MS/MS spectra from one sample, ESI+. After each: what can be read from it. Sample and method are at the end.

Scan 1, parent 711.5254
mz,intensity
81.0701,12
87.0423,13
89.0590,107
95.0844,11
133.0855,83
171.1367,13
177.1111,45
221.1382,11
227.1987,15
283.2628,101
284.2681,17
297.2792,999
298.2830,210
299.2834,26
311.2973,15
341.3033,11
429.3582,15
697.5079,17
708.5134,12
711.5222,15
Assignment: Low-mass fragments fit 133.0855 C6H13O3+, 89.0590 C4H9O2+. Eluted at 7.0 min.

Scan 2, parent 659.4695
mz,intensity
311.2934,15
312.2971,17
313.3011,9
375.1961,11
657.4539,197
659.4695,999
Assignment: Likely formula C34H68O10 ([M+Na]+, ion C34H68NaO10+). Eluted at 7.4 min.

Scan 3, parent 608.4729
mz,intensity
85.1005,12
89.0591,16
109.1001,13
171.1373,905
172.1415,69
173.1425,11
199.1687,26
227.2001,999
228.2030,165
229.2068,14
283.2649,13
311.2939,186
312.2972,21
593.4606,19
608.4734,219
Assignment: [M+NH4]+ of C32H62O9; probably CCCCCCCCCCCC(=O)OCCOCCOCCOCCOCCOCCOC(=O)CCCCCCC or a near isomer. Likely class: Glycerolipids. Confidence 0.75. Eluted at 7.5 min.
Candidates for C32H62O9 [M+NH4]+, with the chance of each: 0.75 CCCCCCCCCCCC(=O)OCCOCCOCCOCCOCCOCCOC(=O)CCCCCCC | 0.04 CCCCCCCCCCCC(=O)OCCOCCOCCOCCOCCOCCOC(=O)C(CC)CCCC | 0.21 none of these

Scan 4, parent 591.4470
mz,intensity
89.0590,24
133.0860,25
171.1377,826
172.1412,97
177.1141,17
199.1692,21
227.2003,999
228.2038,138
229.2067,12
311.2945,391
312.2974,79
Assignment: [M+H]+ of C32H62O9; probably CCCCCCCCCCCC(=O)OCCOCCOCCOCCOCCOCCOC(=O)CCCCCCC or a near isomer. Confidence 0.72. Eluted at 7.5 min.
Candidates for C32H62O9 [M+H]+, with the chance of each: 0.72 CCCCCCCCCCCC(=O)OCCOCCOCCOCCOCCOCCOC(=O)CCCCCCC | 0.03 CCCCCCCCCCCC(=O)OCCOCCOCCOCCOCCOCCOC(=O)C(CC)CCCC | 0.25 none of these

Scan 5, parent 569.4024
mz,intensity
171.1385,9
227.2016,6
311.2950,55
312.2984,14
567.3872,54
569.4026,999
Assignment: Composition C30H58NaO8+; not identified further. Another ion of the same compound would help confirm this. Eluted at 7.5 min.

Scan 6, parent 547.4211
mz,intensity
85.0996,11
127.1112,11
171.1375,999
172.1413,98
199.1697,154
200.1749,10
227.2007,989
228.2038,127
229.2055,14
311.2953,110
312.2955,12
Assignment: [M+H]+ of C30H58O8; a weak lead is CCCCCCCCCCCC(=O)OCCOCCOCCOCCOCCOC(=O)CCCCCCC or something close to it. Likely class: Glycerolipids. Confidence 0.70. Eluted at 7.5 min.
Candidates for C30H58O8 [M+H]+, with the chance of each: 0.70 CCCCCCCCCCCC(=O)OCCOCCOCCOCCOCCOC(=O)CCCCCCC | 0.08 CCCCCCCCCCCC(=O)OCCOCCOCCOCCOCCOC(=O)C(CC)CCCC | 0.22 none of these

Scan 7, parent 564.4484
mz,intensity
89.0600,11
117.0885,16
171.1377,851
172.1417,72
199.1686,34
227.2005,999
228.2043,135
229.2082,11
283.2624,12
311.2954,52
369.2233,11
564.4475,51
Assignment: [M+NH4]+ of C30H58O8; a weak lead is CCCCCCCCCCCC(=O)OCCOCCOCCOCCOCCOC(=O)CCCCCCC or something close to it. Likely class: Glycerolipids. Confidence 0.60. Eluted at 7.6 min.
Candidates for C30H58O8 [M+NH4]+, with the chance of each: 0.60 CCCCCCCCCCCC(=O)OCCOCCOCCOCCOCCOC(=O)CCCCCCC | 0.07 CCCCCCCCCCCC(=O)OCCOCCOCCOCCOCCOC(=O)C(CC)CCCC | 0.33 none of these

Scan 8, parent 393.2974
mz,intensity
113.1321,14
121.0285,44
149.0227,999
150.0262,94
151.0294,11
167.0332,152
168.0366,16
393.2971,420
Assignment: Likely formula C22H42O4 ([M+Na]+, ion C22H42NaO4+). Eluted at 7.6 min.

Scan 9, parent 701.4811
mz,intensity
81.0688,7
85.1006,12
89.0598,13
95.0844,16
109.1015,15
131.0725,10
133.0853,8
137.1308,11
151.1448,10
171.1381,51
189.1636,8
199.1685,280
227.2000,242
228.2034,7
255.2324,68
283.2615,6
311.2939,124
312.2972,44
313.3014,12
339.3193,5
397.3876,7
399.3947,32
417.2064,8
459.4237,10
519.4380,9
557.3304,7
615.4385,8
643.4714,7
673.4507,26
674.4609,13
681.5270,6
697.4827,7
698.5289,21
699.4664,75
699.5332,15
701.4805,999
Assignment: Tentative formulas, best first: C38H69O11+ (65% of fragment height). Low-mass fragments fit 109.1015 C8H13+, 95.0844 C7H11+. Eluted at 7.9 min.

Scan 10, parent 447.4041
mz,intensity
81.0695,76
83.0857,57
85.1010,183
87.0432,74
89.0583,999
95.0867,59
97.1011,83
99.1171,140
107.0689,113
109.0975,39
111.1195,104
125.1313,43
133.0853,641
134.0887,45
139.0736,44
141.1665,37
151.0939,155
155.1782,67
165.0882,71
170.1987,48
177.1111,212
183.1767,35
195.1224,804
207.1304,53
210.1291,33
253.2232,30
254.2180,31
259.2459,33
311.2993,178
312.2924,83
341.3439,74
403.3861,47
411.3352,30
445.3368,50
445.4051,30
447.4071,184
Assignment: [M+H]+ of C26H54O5; a weak lead is 2-[2-[2-(2-octadecoxyethoxy)ethoxy]ethoxy]ethanol, CCCCCCCCCCCCCCCCCCOCCOCCOCCOCCO or something close to it. Likely class: Organooxygen compounds. Confidence 0.66. Eluted at 7.9 min.
Candidates for C26H54O5 [M+H]+, with the chance of each: 0.66 2-[2-[2-(2-octadecoxyethoxy)ethoxy]ethoxy]ethanol, CCCCCCCCCCCCCCCCCCOCCOCCOCCOCCO | 0.34 none of these

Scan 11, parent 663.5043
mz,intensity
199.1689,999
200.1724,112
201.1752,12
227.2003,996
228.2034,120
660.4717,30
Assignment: Tentative composition C36H71O10+. Another ion of the same compound would help confirm this. Confidence 0.63. Eluted at 7.9 min.

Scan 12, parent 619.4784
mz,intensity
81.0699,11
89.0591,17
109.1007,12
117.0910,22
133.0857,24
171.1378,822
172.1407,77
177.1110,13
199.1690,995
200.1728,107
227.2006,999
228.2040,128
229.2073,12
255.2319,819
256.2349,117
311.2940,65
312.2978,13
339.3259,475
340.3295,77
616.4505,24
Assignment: [M+H]+ of C34H66O9; probably CCCCCCCCCCCC(=O)OCCOCCOCCOCCOCCOCCOC(=O)CCCCCCCCC or a near isomer. Confidence 0.75. Eluted at 8.0 min.

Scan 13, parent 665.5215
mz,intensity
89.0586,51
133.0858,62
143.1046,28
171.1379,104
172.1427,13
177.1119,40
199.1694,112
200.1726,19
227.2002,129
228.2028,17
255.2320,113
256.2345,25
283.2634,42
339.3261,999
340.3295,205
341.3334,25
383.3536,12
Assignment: Tentative composition C36H73O10+. Eluted at 8.0 min.

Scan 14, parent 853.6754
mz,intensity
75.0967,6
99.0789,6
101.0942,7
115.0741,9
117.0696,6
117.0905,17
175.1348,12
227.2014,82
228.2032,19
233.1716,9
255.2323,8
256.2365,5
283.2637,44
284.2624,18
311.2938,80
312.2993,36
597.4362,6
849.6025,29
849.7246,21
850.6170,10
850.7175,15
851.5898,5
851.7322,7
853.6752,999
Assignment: Low-mass fragments fit 117.0905 C6H13O2+, 117.0696 C9H9+. Eluted at 8.3 min.

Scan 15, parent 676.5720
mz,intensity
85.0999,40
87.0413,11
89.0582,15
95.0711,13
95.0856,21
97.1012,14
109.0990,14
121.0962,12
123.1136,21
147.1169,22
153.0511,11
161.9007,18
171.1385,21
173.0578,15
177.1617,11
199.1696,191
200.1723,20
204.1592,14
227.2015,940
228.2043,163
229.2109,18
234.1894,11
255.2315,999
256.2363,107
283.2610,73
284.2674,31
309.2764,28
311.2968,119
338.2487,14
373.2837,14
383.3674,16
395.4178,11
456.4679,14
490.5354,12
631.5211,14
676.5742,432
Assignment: Tentative composition C38H78NO8+. This scan alone may not settle the call. Eluted at 9.1 min.

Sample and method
Sample origin: Homo sapiens
Acquired on: maXis
This injection: treatment: diet with more than 30 types of plants; method: maXis QTOF LC-MS
Project: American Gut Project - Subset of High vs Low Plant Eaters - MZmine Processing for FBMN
